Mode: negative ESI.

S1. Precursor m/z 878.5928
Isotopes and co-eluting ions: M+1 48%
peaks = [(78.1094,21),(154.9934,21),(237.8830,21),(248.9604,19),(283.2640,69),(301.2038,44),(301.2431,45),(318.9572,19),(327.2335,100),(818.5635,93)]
[M+HCOO]- of PC 40:6, C48H84NO8P. This scan alone may not settle the call. Estimated probability 0.91. RT = 20.9 min Collision energy 25.
Peak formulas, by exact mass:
283.2640 C18H35O2-
301.2038 C19H27NO2-•
327.2335 C22H31O2-

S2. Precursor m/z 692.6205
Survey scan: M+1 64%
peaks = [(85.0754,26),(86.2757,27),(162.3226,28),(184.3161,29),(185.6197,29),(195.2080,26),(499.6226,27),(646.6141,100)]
Composition C43H82NO5-; not identified further. RT = 20.8 min Collision energy 25.

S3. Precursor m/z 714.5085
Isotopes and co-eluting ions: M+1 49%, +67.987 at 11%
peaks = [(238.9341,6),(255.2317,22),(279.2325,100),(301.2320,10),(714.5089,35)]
Likely formula C39H74NO8P ([M-H]-, ion C39H73NO8P-). Likely class: Glycerophospholipids. Estimated probability 0.96. RT = 20.9 min Collision energy 25.
Peak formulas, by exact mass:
279.2325 C18H31O2-
714.5089 C39H73NO8P- (precursor)

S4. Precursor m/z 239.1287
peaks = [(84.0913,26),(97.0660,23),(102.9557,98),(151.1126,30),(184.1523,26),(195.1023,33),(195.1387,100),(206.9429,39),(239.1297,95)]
Best ion formula, uncertain: C13H19O4-. This ion alone may not settle the call. The spectrum may be mixed. RT = 20.8 min Collision energy 25.

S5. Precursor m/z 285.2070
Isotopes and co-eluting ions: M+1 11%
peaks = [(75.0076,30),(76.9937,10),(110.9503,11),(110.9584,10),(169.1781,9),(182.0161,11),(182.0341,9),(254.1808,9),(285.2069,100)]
Best ion formula, uncertain: C16H29O4-. This scan alone may not settle the call. RT = 20.8 min Collision energy 25.

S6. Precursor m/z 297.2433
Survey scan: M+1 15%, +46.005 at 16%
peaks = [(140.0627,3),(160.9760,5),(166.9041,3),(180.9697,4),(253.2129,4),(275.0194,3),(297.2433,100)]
Composition C18H33O3-; not identified further. This scan alone may not settle the call. RT = 20.9 min Collision energy 25.

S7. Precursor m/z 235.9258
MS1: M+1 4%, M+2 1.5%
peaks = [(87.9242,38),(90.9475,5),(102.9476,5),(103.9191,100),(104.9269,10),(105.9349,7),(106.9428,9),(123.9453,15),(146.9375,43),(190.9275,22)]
Likely inorganic or metal-containing ion. Estimated probability 0.80. RT = 20.9 min Collision energy 25.

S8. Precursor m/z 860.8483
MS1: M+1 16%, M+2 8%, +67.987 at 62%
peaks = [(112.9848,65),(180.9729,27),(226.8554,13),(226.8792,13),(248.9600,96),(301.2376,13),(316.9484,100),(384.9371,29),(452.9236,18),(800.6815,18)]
Reads as salt cluster ion (C13H9O22F6Na10-). Estimated probability 0.63. RT = 20.7 min Collision energy 25.

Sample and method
Species: Mus musculus
Mass spectrometer: Thermo Q Exactive Plus Orbitrap
Preparation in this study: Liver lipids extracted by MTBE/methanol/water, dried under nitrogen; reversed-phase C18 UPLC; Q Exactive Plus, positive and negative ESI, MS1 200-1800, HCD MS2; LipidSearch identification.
Sample metadata: method: negative mode, reversed phase C18; time: 3 h NAC; treatment: 24 h fasting then N-acetylcysteine; material: liver; genotype: wild type
Title: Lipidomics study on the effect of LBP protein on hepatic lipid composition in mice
